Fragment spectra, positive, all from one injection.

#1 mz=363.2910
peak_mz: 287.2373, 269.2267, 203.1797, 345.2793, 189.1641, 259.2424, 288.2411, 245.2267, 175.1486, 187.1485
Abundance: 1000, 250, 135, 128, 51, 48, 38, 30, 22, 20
Ion formula probably C23H39O3+. Retention 31.2 min.
Peaks: 345.2793: C23H37O2+ (loss of H2O); 287.2373: C20H31O+ (loss of C3H8O2); 269.2267: C20H29+ (loss of C3H10O3); 259.2424: C19H31+ (loss of C4H8O3); 203.1797: C15H23+ (loss of C8H16O3); 189.1641: C14H21+ (loss of C9H18O3)

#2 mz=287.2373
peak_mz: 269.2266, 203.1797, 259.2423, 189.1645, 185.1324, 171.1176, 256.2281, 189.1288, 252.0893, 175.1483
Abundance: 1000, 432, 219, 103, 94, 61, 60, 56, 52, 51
Likely formula C20H30O ([M+H]+, ion C20H31O+). Retention 31.2 min.
Peaks: 269.2266: C20H29+ (loss of H2O); 259.2423: C19H31+ (loss of CO); 203.1797: C15H23+ (loss of C5H8O); 189.1645: C14H21+ (loss of C6H10O); 185.1324: C14H17+ (loss of C6H14O); 175.1483: C13H19+ (loss of C7H12O); 171.1176: C13H15+ (loss of C7H16O)

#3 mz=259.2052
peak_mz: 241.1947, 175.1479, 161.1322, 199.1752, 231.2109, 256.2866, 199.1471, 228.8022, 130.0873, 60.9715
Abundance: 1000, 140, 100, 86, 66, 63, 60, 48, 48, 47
Losses from the precursor: H2O to 241.1947. Candidate ion formulas, none certain: C18H27O+ (score 0.91, explains 40%). Assuming C18H27O+: fragments: 241.1947 C18H25+, 231.2109 C17H27+, 199.1471 C15H19+, 175.1479 C13H19+, 161.1322 C12H17+. Retention 32.4 min.

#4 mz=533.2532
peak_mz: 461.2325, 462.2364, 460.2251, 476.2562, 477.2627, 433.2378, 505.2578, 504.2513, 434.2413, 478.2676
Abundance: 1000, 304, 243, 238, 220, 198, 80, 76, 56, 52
Candidate ion formulas, none certain: C24H41N2O9S+ (score 0.40, explains 84%). Retention 32.4 min.

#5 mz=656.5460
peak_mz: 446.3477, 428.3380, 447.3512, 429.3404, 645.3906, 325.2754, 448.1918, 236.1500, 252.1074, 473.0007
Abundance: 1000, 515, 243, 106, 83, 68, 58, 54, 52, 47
Candidate ion formulas, none certain: C38H74NO7+ (score 0.34, explains 37%). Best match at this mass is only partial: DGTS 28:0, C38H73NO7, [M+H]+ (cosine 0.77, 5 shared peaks). Retention 33.8 min.

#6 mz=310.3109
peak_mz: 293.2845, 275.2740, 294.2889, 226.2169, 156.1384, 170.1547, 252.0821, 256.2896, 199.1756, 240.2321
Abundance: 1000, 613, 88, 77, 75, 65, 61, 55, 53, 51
Ion formula probably C20H40NO+. Retention 34.3 min.
Peaks: 293.2845: C20H37O+ (loss of NH3); 275.2740: C20H35+ (loss of H2O + NH3); 240.2321: C15H30NO+ (loss of C5H10); 226.2169: C14H28NO+ (loss of C6H12); 170.1547: C10H20NO+ (loss of C10H20); 156.1384: C9H18NO+ (loss of C11H22)

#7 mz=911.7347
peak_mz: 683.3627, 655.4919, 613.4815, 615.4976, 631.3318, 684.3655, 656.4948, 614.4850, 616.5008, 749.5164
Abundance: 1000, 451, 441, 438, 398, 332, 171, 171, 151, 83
Ion formula probably C55H100NaO8+. This scan alone may not settle the call. Retention 37.7 min.

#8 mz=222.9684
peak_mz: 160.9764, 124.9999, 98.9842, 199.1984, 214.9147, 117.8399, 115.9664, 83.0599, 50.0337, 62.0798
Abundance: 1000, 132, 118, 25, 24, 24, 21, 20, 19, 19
Ion formula probably C4H10Cl2O4P+. Likely class: Organic phosphoric acids and derivatives. May be an in-source fragment. Retention 38.9 min.

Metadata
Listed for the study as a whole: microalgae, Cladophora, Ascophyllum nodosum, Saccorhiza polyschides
Mass spectrometer: LTQ Orbitrap
This injection: extract: ethyl acetate
Study: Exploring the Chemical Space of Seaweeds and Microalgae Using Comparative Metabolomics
